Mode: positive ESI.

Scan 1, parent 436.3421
> 50 % | 149.0234 [C8H5O3+]
10–50 % | 140.0701 167.0336 [C8H7O4+]
≤ 10 % | 150.0278 164.9192 202.8700
What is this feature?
C26H46NO4+; most likely C26H42O4 as [M+NH4]+. No structure assigned. Class: Benzene and substituted derivatives. RT = 0.7 min.
Structure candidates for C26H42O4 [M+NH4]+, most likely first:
  Dinonyl phthalate, CCCCCCCCCOC(=O)c1ccccc1C(=O)OCCCCCCCCC 0.10
  dinonan-2-yl benzene-1,3-dicarboxylate, CCCCCCCC(C)OC(=O)c1cccc(C(=O)OC(C)CCCCCCC)c1 0.03
  Di(2,6-dimethyl-4-heptyl) phthalate, CC(C)CC(CC(C)C)OC(=O)c1ccccc1C(=O)OC(CC(C)C)CC(C)C 0.03
  none of these 0.84

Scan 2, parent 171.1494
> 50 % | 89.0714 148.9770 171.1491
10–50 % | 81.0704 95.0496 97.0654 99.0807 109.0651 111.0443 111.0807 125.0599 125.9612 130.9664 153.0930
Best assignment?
Ion formula probably C9H19N2O+. Some main peaks are unassigned, so the spectrum may be mixed. RT = 0.7 min

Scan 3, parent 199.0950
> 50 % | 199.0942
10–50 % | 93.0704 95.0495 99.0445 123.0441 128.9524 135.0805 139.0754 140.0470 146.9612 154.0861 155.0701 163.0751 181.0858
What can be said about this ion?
Losses from the precursor: H2O to 181.0858, 2 H2O to 163.0751, C2H4O2 to 139.0754. By mass alone: 123.0441 C7H7O2+, 99.0445 C5H7O2+, 95.0495 C6H7O+, 93.0704 C7H9+. RT = 0.7 min

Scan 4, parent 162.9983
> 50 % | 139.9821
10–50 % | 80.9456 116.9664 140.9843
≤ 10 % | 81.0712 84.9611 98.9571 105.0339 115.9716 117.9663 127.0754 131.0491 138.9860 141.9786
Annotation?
Likely inorganic or metal-containing ion. RT = 0.7 min

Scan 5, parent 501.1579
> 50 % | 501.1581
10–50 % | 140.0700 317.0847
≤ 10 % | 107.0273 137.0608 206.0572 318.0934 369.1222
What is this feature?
Ion formula probably C20H30NaO13+. This scan alone may not settle the call. RT = 0.7 min

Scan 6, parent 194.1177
> 50 % | 89.0602 194.1175 [C11H16NO2+ (precursor)]
10–50 % | 133.0859 135.0442 [C8H7O2+ (C3H9N lost)] 153.0566 170.9756
≤ 10 % | 107.0505 125.0612 135.0822 141.9723 149.0618 149.0981 172.9547 172.9926
What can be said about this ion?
The ion is C11H16NO2+. This scan alone may not settle the call. RT = 0.7 min

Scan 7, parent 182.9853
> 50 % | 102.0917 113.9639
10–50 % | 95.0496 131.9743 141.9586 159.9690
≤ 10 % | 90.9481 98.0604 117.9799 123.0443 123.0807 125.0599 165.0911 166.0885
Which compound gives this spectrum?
Probably not a sample metabolite as such: iron adduct ion, FeC5H7N2O2+. RT = 0.8 min

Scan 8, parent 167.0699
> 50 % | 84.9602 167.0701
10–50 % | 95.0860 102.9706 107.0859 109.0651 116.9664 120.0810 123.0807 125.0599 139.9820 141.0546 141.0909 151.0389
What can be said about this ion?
Losses from the precursor: C2H2O to 125.0599. By mass alone: 141.0546 C7H9O3+, 125.0599 C7H9O2+, 109.0651 C7H9O+, 107.0859 C8H11+, 95.0860 C7H11+. RT = 0.8 min

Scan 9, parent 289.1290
> 50 % | 230.0811 [C13H12NO3+ (CH5N3 lost)] 289.1288 [C14H17N4O3+ (precursor)]
10–50 % | 90.9781 123.0442 [C7H7O2+] 135.0443 [C8H7O2+] 139.0390 [C7H7O3+] 212.0705 [C13H10NO2+ (CH7N3O lost)]
≤ 10 % | 95.0505 111.0450 [C6H7O2+] 151.0413 176.1199 220.9359 231.0881 [C11H11N4O2+ (C3H6O lost)] 271.1232
What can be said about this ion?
C14H17N4O3+; most likely C14H16N4O3 as [M+H]+. No structure assigned. RT = 0.8 min

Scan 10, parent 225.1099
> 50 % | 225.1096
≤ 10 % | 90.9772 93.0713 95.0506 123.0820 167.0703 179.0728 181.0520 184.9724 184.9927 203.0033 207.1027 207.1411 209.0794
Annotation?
Ion formula probably C10H18NaO4+. This scan alone may not settle the call. RT = 0.8 min

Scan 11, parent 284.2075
> 50 % | 89.0604 [C4H9O2+] 133.0860 [C6H13O3+] 239.1488 [C10H23O6+ (C2H7N lost)]
10–50 % | 95.0869 240.2358
≤ 10 % | 81.0714 97.0658 [C6H9O+] 116.0714 152.0578 195.1251 197.9989 206.1825 240.1540
Best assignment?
[M+NH4]+ of C12H26O6; best candidate, uncertain: 3,6,9,12,15-Pentaoxaheptadecan-1-ol, CCOCCOCCOCCOCCOCCO. Class: Organooxygen compounds. RT = 0.8 min.
Structure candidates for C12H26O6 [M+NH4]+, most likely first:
  3,6,9,12,15-Pentaoxaheptadecan-1-ol, CCOCCOCCOCCOCCOCCO 0.52
  none of these 0.48

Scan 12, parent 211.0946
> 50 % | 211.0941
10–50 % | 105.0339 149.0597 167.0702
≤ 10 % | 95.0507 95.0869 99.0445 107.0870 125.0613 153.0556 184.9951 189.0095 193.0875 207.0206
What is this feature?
Ion formula probably C9H16NaO4+. This scan alone may not settle the call. RT = 0.8 min

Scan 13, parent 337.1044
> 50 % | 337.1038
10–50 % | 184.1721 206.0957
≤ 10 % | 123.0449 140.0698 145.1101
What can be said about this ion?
The ion is C18H18NaO5+. Another ion of the same compound would help confirm this. RT = 0.8 min

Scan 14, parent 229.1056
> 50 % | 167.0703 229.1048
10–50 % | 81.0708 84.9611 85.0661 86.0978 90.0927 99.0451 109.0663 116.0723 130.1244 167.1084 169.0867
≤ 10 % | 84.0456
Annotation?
Unassigned. RT = 0.8 min

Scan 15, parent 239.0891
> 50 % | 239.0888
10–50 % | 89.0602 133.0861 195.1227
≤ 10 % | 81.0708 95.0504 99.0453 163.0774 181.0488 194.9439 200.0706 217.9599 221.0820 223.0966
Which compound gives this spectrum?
The ion is C10H16NaO5+. This scan alone may not settle the call. RT = 0.8 min

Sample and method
Listed for the study as a whole: Homo sapiens, environmental samples
Mass spectrometer: Orbitrap (Q-Exactive)
Preparation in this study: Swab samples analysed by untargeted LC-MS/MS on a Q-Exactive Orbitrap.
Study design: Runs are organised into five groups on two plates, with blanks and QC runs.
Material: swab
MassIVE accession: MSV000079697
